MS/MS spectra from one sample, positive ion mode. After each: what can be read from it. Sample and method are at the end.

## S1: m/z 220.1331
[82.0650:2] [C5H8N+ (C8H10O2 lost)] [83.0493:9] [C5H7O+ (C8H11NO lost)] [84.0444:8] [C4H6NO+ (C9H12O lost)] [85.0284:9] [C4H5O2+ (C9H13N lost)] [86.0601:4] [C4H8NO+ (C9H10O lost)] [99.0439:2] [C5H7O2+ (C8H11N lost)] [110.0600:9] [C6H8NO+ (C7H10O lost)] [111.0440:18] [C6H7O2+ (C7H11N lost)] [112.0756:2] [C6H10NO+ (C7H8O lost)] [114.0547:2] [C5H8NO2+ (C8H10 lost)] [126.0549:9] [C6H8NO2+ (C7H10 lost)] [127.0749:2] [C7H11O2+ (C6H7N lost)] [128.0705:21] [C6H10NO2+ (C7H8 lost)] [129.0544:4] [146.0812:6] [152.0707:5] [C8H10NO2+ (C5H8 lost)] [162.0905:2] [C10H12NO+ (C3H6O lost)] [170.0810:22] [188.0918:14] [188.1279:2] [202.1230:3] [C13H16NO+ (H2O lost)] [220.1326:100] [C13H18NO2+ (precursor)]
Annotation: Likely formula C13H17NO2 ([M+H]+, ion C13H18NO2+). It comes off at 67 s.

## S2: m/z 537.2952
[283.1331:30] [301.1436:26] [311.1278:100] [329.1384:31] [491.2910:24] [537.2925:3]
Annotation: Precursor loses CH2O2 to 491.2910. Tentative formulas, best first: C31H41N2O6+ (92% of fragment height). If right, neutral C31H40N2O6, [M+H]+. If C31H41N2O6+: assigned ions: 491.2910 C30H39N2O4+, 329.1384 C19H21O5+, 311.1278 C19H19O4+, 301.1436 C18H21O4+, 283.1331 C18H19O3+. It comes off at 177 s.

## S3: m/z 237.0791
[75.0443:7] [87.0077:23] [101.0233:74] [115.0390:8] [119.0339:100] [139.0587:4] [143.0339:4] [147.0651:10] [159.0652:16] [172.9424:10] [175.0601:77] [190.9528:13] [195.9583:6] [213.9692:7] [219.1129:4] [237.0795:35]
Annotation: Tentative formulas, best first: C9H17O5S+ (69% of fragment height). If right, neutral C9H16O5S, [M+H]+. If C9H17O5S+: main product ions: 175.0601 C7H11O5+, 159.0652 C7H11O4+, 147.0651 C6H11O4+, 119.0339 C4H7O4+, 115.0390 C5H7O3+, 101.0233 C4H5O3+, 87.0077 C3H3O3+, 75.0443 C3H7O2+. It comes off at 55 s.

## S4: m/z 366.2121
[83.0493:6] [C5H7O+] [85.0285:13] [C4H5O2+] [87.0442:6] [C4H7O2+] [88.0757:11] [C4H10NO+] [97.0648:8] [C6H9O+] [98.0600:6] [C5H8NO+] [111.0442:4] [112.0758:6] [C6H10NO+] [118.0863:4] [124.0758:3] [125.0597:6] [C7H9O2+] [132.1020:3] [142.0865:5] [C7H12NO2+] [143.0704:12] [C7H11O3+] [174.1125:100] [C8H16NO3+ (C8H16O5 lost)] [192.1231:3] [334.1870:3]
Annotation: [M+H]+ of C16H31NO8; a weak lead is COC1C(C)OC(OC2C(C)OC(O)C(O)C2N(C)C)C(OC)C1O or something close to it. It comes off at 169 s.

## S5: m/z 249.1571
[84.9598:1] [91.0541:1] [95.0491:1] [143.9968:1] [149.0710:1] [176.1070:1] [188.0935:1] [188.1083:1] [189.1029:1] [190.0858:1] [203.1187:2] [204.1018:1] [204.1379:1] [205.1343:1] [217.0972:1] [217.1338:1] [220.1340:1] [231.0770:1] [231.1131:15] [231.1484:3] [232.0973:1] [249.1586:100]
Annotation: Best ion formula, uncertain: C12H22N2NaO2+. Another ion of the same compound would help confirm this. It comes off at 185 s.

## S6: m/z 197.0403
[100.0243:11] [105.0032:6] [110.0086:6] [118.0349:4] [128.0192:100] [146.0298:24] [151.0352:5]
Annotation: Probably not a sample metabolite as such: magnesium adduct ion, MgC6H9N2O4+. It comes off at 35 s.

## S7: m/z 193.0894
[99.0441:6] [C5H7O2+ (C3H10OS lost)] [101.0252:4] [103.0390:17] [C4H7O3+ (C4H10S lost)] [107.9599:5] [113.0597:7] [C6H9O2+ (C2H8OS lost)] [117.0545:3] [118.0862:8] [118.1226:5] [128.0193:15] [129.0203:41] [131.0703:100] [C6H11O3+ (C2H6S lost)] [146.0298:3] [147.0309:10]
Annotation: Best ion formula, uncertain: C8H17O3S+. It comes off at 43 s.
Possible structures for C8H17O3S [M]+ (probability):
- COC(=O)CC(O)CC[S+](C)C (in silico) (0.15)
- not listed (0.85)

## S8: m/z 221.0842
[87.0442:6] [C4H7O2+ (C5H10O2S lost)] [101.0233:27] [C4H5O3+ (C5H12OS lost)] [117.0545:8] [C5H9O3+ (C4H8OS lost)] [119.0339:40] [C4H7O4+ (C5H10S lost)] [159.0652:100] [C7H11O4+ (C2H6S lost)] [203.1183:5] [221.0882:9]
Annotation: Likely formula C9H17O4S ([M]+, ion C9H17O4S+). It comes off at 65 s.
Possible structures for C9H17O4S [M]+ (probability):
- COC(=O)CC(=O)OCCC[S+](C)C (in silico) (0.12)
- not listed (0.88)

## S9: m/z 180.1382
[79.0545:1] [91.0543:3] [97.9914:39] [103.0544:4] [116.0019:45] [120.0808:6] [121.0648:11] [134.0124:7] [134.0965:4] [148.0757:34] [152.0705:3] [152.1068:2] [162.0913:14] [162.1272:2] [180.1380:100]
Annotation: The ion is C11H18NO+. Another ion of the same compound would help confirm this. It comes off at 101 s.

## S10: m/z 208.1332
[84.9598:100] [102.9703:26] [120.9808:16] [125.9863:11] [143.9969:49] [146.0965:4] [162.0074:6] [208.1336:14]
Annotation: Best ion formula, uncertain: C12H18NO2+. Much of the strong signal is not assigned to this ion. It comes off at 139 s.

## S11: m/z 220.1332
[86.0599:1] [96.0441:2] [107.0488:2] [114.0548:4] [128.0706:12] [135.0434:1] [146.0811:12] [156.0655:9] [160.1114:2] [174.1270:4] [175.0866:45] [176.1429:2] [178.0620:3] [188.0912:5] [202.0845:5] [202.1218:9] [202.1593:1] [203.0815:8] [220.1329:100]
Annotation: Likely formula C13H17NO2 ([M+H]+, ion C13H18NO2+). It comes off at 171 s.

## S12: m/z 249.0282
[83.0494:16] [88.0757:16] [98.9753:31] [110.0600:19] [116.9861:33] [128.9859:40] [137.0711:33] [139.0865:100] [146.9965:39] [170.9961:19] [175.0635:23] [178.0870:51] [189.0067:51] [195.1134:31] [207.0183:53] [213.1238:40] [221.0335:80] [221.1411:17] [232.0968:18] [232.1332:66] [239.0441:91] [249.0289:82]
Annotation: Probably not a sample metabolite as such: calcium adduct ion, CaC7H13O7+. A better scan would help confirm this. It comes off at 53 s.

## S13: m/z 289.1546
[97.0648:4] [214.1101:3] [229.1336:11] [C14H17N2O+ (C2H4O2 lost)] [257.1284:100] [C15H17N2O2+ (CH4O lost)] [271.1078:5] [289.1552:27] [C16H21N2O3+ (precursor)]
Annotation: Tentatively COC(=O)c1ccc(C)cc1C1=NC(C)(C(C)C)C(=O)N1 (C16H20N2O3, [M+H]+). It comes off at 223 s.
Possible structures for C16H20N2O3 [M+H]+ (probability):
- COC(=O)c1ccc(C)cc1C1=NC(C)(C(C)C)C(=O)N1 (0.62)
- Imazamethabenz methyl (meta), COC(=O)c1cc(C)ccc1C1=NC(C)(C(C)C)C(=O)N1 (0.16)
- Rollipyrrole, C=CC1=C(C)C(=O)NC1(C=C1NC(=O)C(CC)=C1C)OC (0.06)
- CCC1=C(C)C(=O)NC1=Cc1[nH]c(C)c(C(=O)OC)c1C (0.04)
- not listed (0.12)

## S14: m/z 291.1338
[121.0647:4] [C8H9O+ (C7H10N2O3 lost)] [124.0755:7] [C7H10NO+ (C8H9NO3 lost)] [126.0548:2] [C6H8NO2+ (C9H11NO2 lost)] [150.0550:7] [C8H8NO2+ (C7H11NO2 lost)] [162.0912:3] [C10H12NO+ (C5H7NO3 lost)] [202.1232:3] [C13H16NO+ (C2H3NO3 lost)] [204.1018:3] [C12H14NO2+ (C3H5NO2 lost)] [228.1028:3] [C14H14NO2+ (CH5NO2 lost)] [230.1175:4] [C14H16NO2+ (CH3NO2 lost)] [245.1287:8] [C14H17N2O2+ (CH2O2 lost)] [245.1660:3] [246.1120:7] [C14H16NO3+ (CH3NO lost)] [248.1282:4] [C14H18NO3+ (HNCO lost)] [255.1121:2] [C15H15N2O2+ (2 H2O lost)] [256.0970:3] [C15H14NO3+ (H2O + NH3 lost)] [259.1070:3] [C14H15N2O3+ (CH4O lost)] [259.1451:4] [273.1236:15] [C15H17N2O3+ (H2O lost)] [273.1600:17] [274.1071:12] [C15H16NO4+ (NH3 lost)] [274.1436:4] [291.1344:100] [C15H19N2O4+ (precursor)]
Annotation: The ion is C15H19N2O4+. It comes off at 198 s.

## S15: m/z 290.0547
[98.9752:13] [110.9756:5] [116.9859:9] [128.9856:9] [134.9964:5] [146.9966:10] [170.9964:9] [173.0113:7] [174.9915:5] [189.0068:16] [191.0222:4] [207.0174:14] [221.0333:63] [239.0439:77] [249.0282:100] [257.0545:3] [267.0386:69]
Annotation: Reads as metal adduct ion. It comes off at 56 s.

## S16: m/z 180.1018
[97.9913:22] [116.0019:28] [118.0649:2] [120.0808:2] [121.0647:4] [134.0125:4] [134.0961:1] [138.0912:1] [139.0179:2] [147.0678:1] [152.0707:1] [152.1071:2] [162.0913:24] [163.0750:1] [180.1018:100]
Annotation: Best ion formula, uncertain: C10H14NO2+. It comes off at 205 s.

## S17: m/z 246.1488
[83.0492:1] [C5H7O+ (C10H13NO lost)] [95.0491:1] [C6H7O+ (C9H13NO lost)] [96.0803:1] [C6H10N+ (C9H10O2 lost)] [98.0598:1] [C5H8NO+ (C10H12O lost)] [114.0913:3] [C6H12NO+ (C9H8O lost)] [124.0754:1] [125.0594:1] [C7H9O2+ (C8H11N lost)] [133.0639:1] [C9H9O+ (C6H11NO lost)] [140.0701:2] [C7H10NO2+ (C8H10 lost)] [142.0688:1] [151.0754:20] [C9H11O2+ (C6H9N lost)] [160.0806:5] [188.0577:1] [188.0717:1] [199.1126:1] [C14H15O+ (CH5NO lost)] [201.1019:1] [210.1203:2] [214.1071:1] [218.1170:1] [C13H16NO2+ (C2H4 lost)] [228.0838:2] [228.1382:1] [C15H18NO+ (H2O lost)] [246.1480:100] [C15H20NO2+ (precursor)]
Annotation: Best ion formula, uncertain: C15H20NO2+. It comes off at 160 s.

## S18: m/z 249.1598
[105.0698:1] [143.9969:1] [148.0755:3] [C9H10NO+ (C5H11NO lost)] [177.1025:2] [C10H13N2O+ (C4H8O lost)] [178.1099:4] [C10H14N2O+•] [186.0914:1] [188.1308:3] [C12H16N2+•] [189.1023:2] [C11H13N2O+ (C3H8O lost)] [203.1185:1] [C12H15N2O+ (C2H6O lost)] [203.1549:4] [C13H19N2+ (CH2O2 lost)] [204.1022:2] [C12H14NO2+ (C2H7N lost)] [205.1335:2] [C12H17N2O+ (C2H4O lost)] [205.1707:2] [C13H21N2+ (CO2 lost)] [216.1260:2] [217.0978:2] [217.1344:1] [221.1296:1] [231.1158:5] [231.1493:31] [C14H19N2O+ (H2O lost)] [232.0968:1] [249.1604:100] [C14H21N2O2+ (precursor)]
Annotation: Likely formula C14H20N2O2 ([M+H]+, ion C14H21N2O2+). A better scan would help confirm this. It comes off at 222 s.

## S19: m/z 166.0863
[96.0806:1] [C6H10N+ (C3H2O2 lost)] [102.0217:3] [106.0651:2] [C7H8N+ (C2H4O2 lost)] [107.0491:1] [C7H7O+ (C2H5NO lost)] [108.0443:2] [C6H6NO+ (C3H6O lost)] [120.0324:3] [120.0443:5] [C7H6NO+ (C2H6O lost)] [120.0810:7] [C8H10N+ (CH2O2 lost)] [122.0600:6] [C7H8NO+ (C2H4O lost)] [123.0680:5] [C7H9NO+•] [124.0761:2] [C7H10NO+ (C2H2O lost)] [124.0866:2] [134.0599:3] [C8H8NO+ (CH4O lost)] [136.0758:1] [C8H10NO+ (CH2O lost)] [137.0827:1] [138.0915:6] [C8H12NO+ (CO lost)] [140.0708:8] [C7H10NO2+ (C2H2 lost)] [142.9667:3] [148.0762:5] [C9H10NO+ (H2O lost)] [148.1120:16] [151.0630:13] [C8H9NO2+•] [166.0862:100] [C9H12NO2+ (precursor)]
Annotation: The ion is C9H12NO2+. It comes off at 123 s.

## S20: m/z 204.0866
[81.0337:4] [C5H5O+ (C3H9NO4 lost)] [84.0445:26] [C4H6NO+ (C4H8O4 lost)] [85.0285:37] [C4H5O2+ (C4H9NO3 lost)] [90.0550:5] [C3H8NO2+ (C5H6O3 lost)] [96.0443:13] [C5H6NO+ (C3H8O4 lost)] [97.0284:17] [C5H5O2+ (C3H9NO3 lost)] [98.0601:17] [C5H8NO+ (C3H6O4 lost)] [99.0441:5] [C5H7O2+ (C3H7NO3 lost)] [109.0285:5] [C6H5O2+ (C2H9NO3 lost)] [113.0599:5] [C6H9O2+ (C2H5NO3 lost)] [114.0550:4] [C5H8NO2+ (C3H6O3 lost)] [115.0391:5] [C5H7O3+ (C3H7NO2 lost)] [126.0550:69] [C6H8NO2+ (C2H6O3 lost)] [127.0389:7] [C6H7O3+ (C2H7NO2 lost)] [138.0550:100] [C7H8NO2+ (CH6O3 lost)] [144.0655:43] [C6H10NO3+ (C2H4O2 lost)] [145.0497:6] [C6H9O4+ (C2H5NO lost)] [147.0309:4] [162.0761:5] [C6H12NO4+ (C2H2O lost)] [168.0654:14] [C8H10NO3+ (2 H2O lost)] [186.0767:14] [C8H12NO4+ (H2O lost)] [204.0833:11]
Annotation: [M+H-H2O]+ of C8H15NO6; probably N-acetylglucosamine, CC(=O)NC1C(O)OC(CO)C(O)C1O or a near isomer. It comes off at 53 s.
Possible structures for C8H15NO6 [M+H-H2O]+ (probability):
- N-acetylglucosamine, CC(=O)NC1C(O)OC(CO)C(O)C1O (0.44)
- N-Acetyl-D-Mannosamine, CC(=O)NC(C=O)C(O)C(O)C(O)CO (0.05)
- not listed (0.51)

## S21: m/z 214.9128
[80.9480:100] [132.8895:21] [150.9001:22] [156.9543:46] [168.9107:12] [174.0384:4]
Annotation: Reads as inorganic or metal-containing ion. It comes off at 42 s.

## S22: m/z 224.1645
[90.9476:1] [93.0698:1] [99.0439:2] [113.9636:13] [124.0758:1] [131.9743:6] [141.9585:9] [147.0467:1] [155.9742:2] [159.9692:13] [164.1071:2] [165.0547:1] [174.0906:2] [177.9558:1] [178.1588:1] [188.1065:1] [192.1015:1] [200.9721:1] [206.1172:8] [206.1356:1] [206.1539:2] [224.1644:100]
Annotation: Best ion formula, uncertain: C13H22NO2+. A better scan would help confirm this. It comes off at 168 s.

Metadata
Source given for the study: environmental samples
Acquired on: Q Exactive
Study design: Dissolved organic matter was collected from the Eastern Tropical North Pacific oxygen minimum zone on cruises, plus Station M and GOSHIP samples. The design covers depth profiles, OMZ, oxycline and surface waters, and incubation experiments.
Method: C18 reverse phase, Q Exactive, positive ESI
Extract: solid phase extraction (PPL), methanol
Material: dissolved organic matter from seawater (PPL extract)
Dataset: Lab ETNP 2017 and 2018
